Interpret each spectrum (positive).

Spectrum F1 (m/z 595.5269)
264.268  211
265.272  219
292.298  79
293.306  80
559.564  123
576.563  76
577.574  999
Tentative composition C37H71O5+. Much of the strong signal is not assigned to this ion. Eluted at 8.0 min.

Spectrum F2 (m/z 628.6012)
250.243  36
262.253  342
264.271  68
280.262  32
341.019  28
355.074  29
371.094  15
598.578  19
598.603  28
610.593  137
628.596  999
Mass differences fit H2O to 610.593. Formula candidates: C42H78NO2+, score 0.93. If C42H78NO2+: fragment formulas: 610.593 C42H76NO+, 280.262 C18H34NO+, 262.253 C18H32N+. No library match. Eluted at 8.2 min.

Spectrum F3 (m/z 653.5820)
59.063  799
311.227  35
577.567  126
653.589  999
The ion is C39H77N2O5+. This ion alone may not settle the call. Eluted at 8.1 min.

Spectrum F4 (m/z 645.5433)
175.147  15 = C13H19+
185.144  10
195.036  20
203.178  24 = C15H23+
269.225  53 = C20H29+
287.238  137 = C20H31O+
341.306  240 = C21H41O3+
361.257  18
361.278  14
572.514  23
627.526  28
628.539  14
645.542  999 = precursor
Tentative composition C41H73O5+. Eluted at 8.2 min.

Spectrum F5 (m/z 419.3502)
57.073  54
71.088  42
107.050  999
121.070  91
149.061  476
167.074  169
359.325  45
The ion is C27H47O3+. This scan alone may not settle the call. Eluted at 8.3 min.

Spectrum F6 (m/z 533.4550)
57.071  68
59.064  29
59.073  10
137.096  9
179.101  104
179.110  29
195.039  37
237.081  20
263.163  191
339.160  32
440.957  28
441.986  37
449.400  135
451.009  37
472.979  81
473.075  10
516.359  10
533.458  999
Tentative composition C34H61O4+. This scan alone may not settle the call. Eluted at 8.1 min.

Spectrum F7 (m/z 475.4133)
107.049  560 = C7H7O+
121.064  98 = C8H9O+
149.059  830 = C9H9O2+
163.113  181
167.070  408 = C9H11O3+
419.354  999 = C27H47O3+ (loss of C4H8)
475.408  260
Tentatively octadecyl 3-(3-tert-butyl-4-hydroxyphenyl)propanoate, CCCCCCCCCCCCCCCCCCOC(=O)CCc1ccc(O)c(C(C)(C)C)c1 or a related isomer (C31H54O3, [M+H]+). Class: Fatty Acyls. Eluted at 8.2 min.
Chance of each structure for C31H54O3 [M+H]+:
  octadecyl 3-(3-tert-butyl-4-hydroxyphenyl)propanoate, CCCCCCCCCCCCCCCCCCOC(=O)CCc1ccc(O)c(C(C)(C)C)c1 0.58
  tetradecyl 3-(3,5-ditert-butyl-4-hydroxyphenyl)propanoate, CCCCCCCCCCCCCCOC(=O)CCc1cc(C(C)(C)C)c(O)c(C(C)(C)C)c1 0.06
  octadecan-2-yl 3-(3-tert-butyl-4-hydroxyphenyl)propanoate, CCCCCCCCCCCCCCCCC(C)OC(=O)CCc1ccc(O)c(C(C)(C)C)c1 0.04
  octadecyl 3-(2-tert-butyl-4-hydroxyphenyl)propanoate, CCCCCCCCCCCCCCCCCCOC(=O)CCc1ccc(O)cc1C(C)(C)C 0.04
  not listed 0.28

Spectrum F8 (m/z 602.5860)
123.116  43 = C9H15+
250.255  173
262.254  999 = C18H32N+
280.268  186
283.257  130
528.486  138
529.485  585
584.576  217 = C40H74NO+ (loss of H2O)
585.470  83
A weak lead: Cer 40:2;O2, C40H77NO3, [M+H-H2O]+. This scan alone may not settle the call. Eluted at 8.2 min.

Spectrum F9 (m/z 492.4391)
107.050  476 = C7H7O+
149.061  836
163.112  231 = C11H15O+
167.070  354 = C9H11O3+
205.122  72 = C13H17O2+
251.049  41
307.106  56
363.170  117
419.234  89
419.352  999 = C27H47O3+ (loss of C4H11N)
475.296  147
475.413  733 = C31H55O3+ (loss of NH3)
492.443  562 = precursor
Tentatively octadecyl 3-(3-tert-butyl-4-hydroxyphenyl)propanoate, CCCCCCCCCCCCCCCCCCOC(=O)CCc1ccc(O)c(C(C)(C)C)c1 or a related isomer (C31H54O3, [M+NH4]+). Class: Fatty Acyls. Eluted at 8.3 min.
Chance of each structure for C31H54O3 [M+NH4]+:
  octadecyl 3-(3-tert-butyl-4-hydroxyphenyl)propanoate, CCCCCCCCCCCCCCCCCCOC(=O)CCc1ccc(O)c(C(C)(C)C)c1 0.41
  tetradecyl 3-(3,5-ditert-butyl-4-hydroxyphenyl)propanoate, CCCCCCCCCCCCCCOC(=O)CCc1cc(C(C)(C)C)c(O)c(C(C)(C)C)c1 0.10
  octadecan-2-yl 3-(3-tert-butyl-4-hydroxyphenyl)propanoate, CCCCCCCCCCCCCCCCC(C)OC(=O)CCc1ccc(O)c(C(C)(C)C)c1 0.07
  octadecyl 3-(2-tert-butyl-4-hydroxyphenyl)propanoate, CCCCCCCCCCCCCCCCCCOC(=O)CCc1ccc(O)cc1C(C)(C)C 0.05
  not listed 0.37

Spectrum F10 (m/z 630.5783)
83.090  27
100.113  305 = C6H14N+
264.265  20 = C16H35NNa+
317.142  27
356.063  23
413.342  19
557.499  22
628.564  38
630.582  999 = precursor
Probably Cer 39:1;O2, C39H77NO3, as [M+Na]+. This ion alone may not settle the call. Eluted at 8.3 min.

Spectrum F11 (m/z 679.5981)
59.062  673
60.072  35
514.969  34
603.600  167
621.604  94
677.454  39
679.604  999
The ion is C41H79N2O5+. This ion alone may not settle the call. Eluted at 8.2 min.

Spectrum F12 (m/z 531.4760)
57.076  46
107.050  406 = C7H7O+
149.059  737 = C9H9O2+
163.111  112 = C11H15O+
167.069  360
205.119  75
237.081  183
279.112  48
295.135  192
359.322  44
419.351  999 = C27H47O3+ (loss of C8H16)
475.414  795 = C31H55O3+ (loss of C4H8)
[M+H]+ of C35H62O3; probably Irganox 1076, CCCCCCCCCCCCCCCCCCOC(=O)CCc1cc(C(C)(C)C)c(O)c(C(C)(C)C)c1 or a near isomer. Eluted at 8.2 min.
Chance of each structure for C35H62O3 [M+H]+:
  Irganox 1076, CCCCCCCCCCCCCCCCCCOC(=O)CCc1cc(C(C)(C)C)c(O)c(C(C)(C)C)c1 0.76
  not listed 0.24

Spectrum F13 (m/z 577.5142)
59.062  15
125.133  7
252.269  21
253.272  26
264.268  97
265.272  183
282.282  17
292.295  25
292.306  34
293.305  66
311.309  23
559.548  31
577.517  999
Tentative composition C37H69O4+. This ion alone may not settle the call. Eluted at 8.0 min.

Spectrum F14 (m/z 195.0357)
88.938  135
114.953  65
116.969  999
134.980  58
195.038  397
Likely inorganic or metal-containing ion. Eluted at 8.0 min.

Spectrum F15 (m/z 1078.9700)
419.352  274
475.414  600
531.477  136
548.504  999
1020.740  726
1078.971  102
The ion is C70H128NO6+. This ion alone may not settle the call. Much of the strong signal is not assigned to this ion. Eluted at 8.3 min.

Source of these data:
Source: Mus musculus
Run details: material: Retina; health: control; genotype: db/m control; method: positive ion mode
Data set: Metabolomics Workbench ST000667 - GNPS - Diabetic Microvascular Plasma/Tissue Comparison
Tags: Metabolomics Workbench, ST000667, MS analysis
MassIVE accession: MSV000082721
